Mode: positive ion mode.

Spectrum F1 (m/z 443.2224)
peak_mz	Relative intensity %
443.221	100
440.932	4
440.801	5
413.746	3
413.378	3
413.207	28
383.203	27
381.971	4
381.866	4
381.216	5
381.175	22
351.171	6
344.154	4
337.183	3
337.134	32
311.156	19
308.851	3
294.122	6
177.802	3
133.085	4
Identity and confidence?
C16H32N6NaO7+; most likely C16H32N6O7 as [M+Na]+. No structure assigned. Likely class: Organonitrogen compounds. A better scan would help confirm this. RT 3.0 min.
Ranked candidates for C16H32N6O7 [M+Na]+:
- COCOCN(COC)c1nc(N(COC)COC)nc(N(COC)COC)n1, p=0.22
- COCN(COC)c1nc(N(COC)COC)nc(N(COC)COCCO)n1 (in silico), p=0.10
- none of these, p=0.68
Peak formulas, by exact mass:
- 443.221 = C16H32N6NaO7+ precursor
- 381.175 = C15H26N4NaO6+

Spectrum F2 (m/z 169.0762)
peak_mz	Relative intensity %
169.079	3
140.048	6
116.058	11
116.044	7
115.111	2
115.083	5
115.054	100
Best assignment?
C11H9N2+; most likely C11H8N2 as [M+H]+. No structure assigned. A better scan would help confirm this. RT 1.8 min.
Ranked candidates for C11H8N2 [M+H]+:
- Norharman, c1ccc2c(c1)[nH]c1cnccc12, p=0.16
- 5-Carboline, c1ccc2c(c1)[nH]c1ccncc12, p=0.06
- Carboline, c1ccc2c(c1)[nH]c1ncccc12, p=0.03
- none of these, p=0.75
Peak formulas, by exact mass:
- 115.054 = C9H7+

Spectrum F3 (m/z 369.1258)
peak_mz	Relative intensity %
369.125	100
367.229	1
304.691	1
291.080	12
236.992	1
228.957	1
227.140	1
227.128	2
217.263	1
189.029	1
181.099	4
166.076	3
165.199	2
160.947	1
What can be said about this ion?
Best ion formula, uncertain: C21H22O4P+. RT 4.8 min.

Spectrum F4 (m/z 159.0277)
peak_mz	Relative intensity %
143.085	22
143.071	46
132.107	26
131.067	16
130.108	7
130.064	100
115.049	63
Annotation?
Best ion formula, uncertain: C5H4N4NaO+. Some main peaks are unassigned, so the spectrum may be mixed. RT 0.4 min.

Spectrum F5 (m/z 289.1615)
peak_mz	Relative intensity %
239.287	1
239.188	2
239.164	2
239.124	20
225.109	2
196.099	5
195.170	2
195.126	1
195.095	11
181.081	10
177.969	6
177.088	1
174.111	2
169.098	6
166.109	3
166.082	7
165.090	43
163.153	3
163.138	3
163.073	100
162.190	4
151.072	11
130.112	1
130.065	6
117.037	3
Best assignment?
C10H21N6O4+; most likely C10H20N6O4 as [M+H]+. No structure assigned. RT 1.7 min.
Ranked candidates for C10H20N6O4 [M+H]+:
- COCNc1nc(NCOC)nc(N(CO)COC)n1, p=0.33
- COCN(CO)c1nc(N)nc(N(COC)COC)n1, p=0.23
- none of these, p=0.44
Peak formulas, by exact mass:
- 239.124 = C9H15N6O2+
- 166.082 = C4H12N3O4+
- 165.090 = C8H11N3O+•
- 163.073 = C8H9N3O+•

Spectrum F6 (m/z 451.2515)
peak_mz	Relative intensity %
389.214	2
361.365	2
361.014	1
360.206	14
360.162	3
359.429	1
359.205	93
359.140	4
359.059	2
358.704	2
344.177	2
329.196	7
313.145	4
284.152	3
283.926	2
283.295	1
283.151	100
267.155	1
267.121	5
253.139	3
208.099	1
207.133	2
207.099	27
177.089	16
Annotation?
Best ion formula, uncertain: C17H35N6O8+. RT 3.0 min.
Ranked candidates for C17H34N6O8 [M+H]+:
- COCOCN(COC)c1nc(N(COC)COC)nc(N(COC)COCOC)n1, p=0.17
- none of these, p=0.83
Peak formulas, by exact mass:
- 359.205 = C14H27N6O5+
- 283.151 = C10H23N2O7+
- 207.099 = C8H11N6O+
- 177.089 = C7H9N6+

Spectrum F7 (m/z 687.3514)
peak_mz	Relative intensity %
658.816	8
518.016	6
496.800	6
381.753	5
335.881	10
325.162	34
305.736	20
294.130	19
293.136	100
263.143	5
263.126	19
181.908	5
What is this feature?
Best ion formula, uncertain: C24H48N12NaO10+. Another ion of the same compound would help confirm this. RT 2.2 min.

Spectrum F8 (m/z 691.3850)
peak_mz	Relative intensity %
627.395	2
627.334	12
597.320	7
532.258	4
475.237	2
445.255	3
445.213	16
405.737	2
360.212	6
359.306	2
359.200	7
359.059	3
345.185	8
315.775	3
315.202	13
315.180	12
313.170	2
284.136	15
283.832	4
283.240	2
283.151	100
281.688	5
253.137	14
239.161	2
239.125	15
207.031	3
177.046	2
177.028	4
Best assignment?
Best ion formula, uncertain: C42H51N4O5+. A better scan would help confirm this. RT 3.6 min.
Ranked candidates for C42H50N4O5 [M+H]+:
- CCC12CC3CC4(CN5CCC67C(=C(C(=O)OC)CC8(CCOC48)C56)Nc4ccccc47)CN4c5ccccc5C5(CCN(CC(O)C1O)C25)C34, p=0.16
- none of these, p=0.84
Peak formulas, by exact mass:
- 627.334 = C40H43N4O3+
- 597.320 = C39H41N4O2+
- 532.258 = C34H34N3O3+
- 359.200 = C25H27O2+
- 345.185 = C24H25O2+
- 315.202 = C14H27N4O4+
- 315.180 = C17H23N4O2+
- 284.136 = C13H20N2O5+•
- 283.151 = C13H21N3O4+•
- 239.125 = C11H17N3O3+•

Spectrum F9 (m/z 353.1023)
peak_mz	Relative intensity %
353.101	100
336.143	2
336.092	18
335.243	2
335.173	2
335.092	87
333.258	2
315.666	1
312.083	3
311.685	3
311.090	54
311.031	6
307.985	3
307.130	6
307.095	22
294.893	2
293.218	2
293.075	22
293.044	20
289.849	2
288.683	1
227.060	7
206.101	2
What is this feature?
[M+H]+ of C20H16O6; a weak lead is COc1cccc2c1C(=O)c1c(O)cc3c(c1C2=O)C(=O)CC(C)(O)C3 or something close to it. A better scan would help confirm this. RT 3.2 min.
Ranked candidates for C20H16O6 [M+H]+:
- COc1cccc2c1C(=O)c1c(O)cc3c(c1C2=O)C(=O)CC(C)(O)C3, p=0.39
- CCC1(O)CC(=O)c2c(cc(O)c3c2C(=O)c2cccc(O)c2C3=O)C1, p=0.18
- none of these, p=0.43
Peak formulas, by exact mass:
- 353.101 = C20H17O6+ precursor
- 335.092 = C20H15O5+
- 311.090 = C18H15O5+
- 307.095 = C19H15O4+
- 293.044 = C17H9O5+

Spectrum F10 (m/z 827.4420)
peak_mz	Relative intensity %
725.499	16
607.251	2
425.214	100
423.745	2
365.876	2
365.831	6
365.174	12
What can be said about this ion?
Best ion formula, uncertain: C40H68NaO16+. RT 4.8 min.

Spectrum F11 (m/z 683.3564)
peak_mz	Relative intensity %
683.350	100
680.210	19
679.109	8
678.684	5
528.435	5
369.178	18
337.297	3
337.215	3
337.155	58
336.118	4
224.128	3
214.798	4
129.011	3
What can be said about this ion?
Best ion formula, uncertain: C40H52NaO8+. Another ion of the same compound would help confirm this. RT 3.6 min.
Peak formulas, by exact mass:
- 683.350 = C40H52NaO8+ precursor
- 337.155 = C23H22NaO+

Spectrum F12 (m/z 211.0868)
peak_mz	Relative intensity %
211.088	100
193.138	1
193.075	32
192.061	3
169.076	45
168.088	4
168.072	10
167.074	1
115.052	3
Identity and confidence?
[M+H]+ of C13H10N2O, probably 1-acetyl beta carboline, CC(=O)c1nccc2c1[nH]c1ccccc12. RT 3.2 min.
Ranked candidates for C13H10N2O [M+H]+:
- 1-acetyl beta carboline, CC(=O)c1nccc2c1[nH]c1ccccc12, p=0.72
- 1-(3H-benzo[e]benzimidazol-2-yl)ethanone, CC(=O)c1nc2c(ccc3ccccc32)[nH]1, p=0.05
- none of these, p=0.23
Peak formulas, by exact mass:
- 211.088 = C13H11N2O+ precursor
- 193.075 = C13H9N2+
- 169.076 = C11H9N2+

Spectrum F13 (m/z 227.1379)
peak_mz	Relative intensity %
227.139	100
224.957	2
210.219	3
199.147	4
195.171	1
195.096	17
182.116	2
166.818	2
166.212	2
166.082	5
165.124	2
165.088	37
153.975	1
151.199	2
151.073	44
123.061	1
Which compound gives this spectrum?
Best ion formula, uncertain: C11H19N2O3+. A better scan would help confirm this. RT 1.5 min.

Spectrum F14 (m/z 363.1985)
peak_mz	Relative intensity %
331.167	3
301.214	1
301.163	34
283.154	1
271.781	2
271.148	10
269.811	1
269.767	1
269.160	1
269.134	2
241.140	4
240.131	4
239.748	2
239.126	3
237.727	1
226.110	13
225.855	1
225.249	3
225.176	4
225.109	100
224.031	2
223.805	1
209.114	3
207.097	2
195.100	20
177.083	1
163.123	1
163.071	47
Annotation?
C13H27N6O6+; most likely C13H26N6O6 as [M+H]+. No structure assigned. RT 2.2 min.
Ranked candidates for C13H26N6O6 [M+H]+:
- COCN(CO)c1nc(N(CO)COC)nc(N(COC)COC)n1, p=0.51
- COCN(COC)c1nc(N(CO)CO)nc(N(COC)COC)n1, p=0.08
- none of these, p=0.41
Peak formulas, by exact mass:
- 225.109 = C7H17N2O6+

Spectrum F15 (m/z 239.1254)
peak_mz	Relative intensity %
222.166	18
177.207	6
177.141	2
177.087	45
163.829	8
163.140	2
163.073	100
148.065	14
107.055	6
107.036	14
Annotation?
Formula: undetermined. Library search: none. RT 2.4 min.

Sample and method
Sample origin: Salinispora vitiensis
Instrument: 6520 Quadrupole Time-of-Flight LC/MS
This injection: strain: CNS_801; time: day 7; setting: isolation site: Fiji; medium: A1 medium; extract: ethyl acetate
Title: Salinispora chemotyping project
Keywords: salinispora
Repository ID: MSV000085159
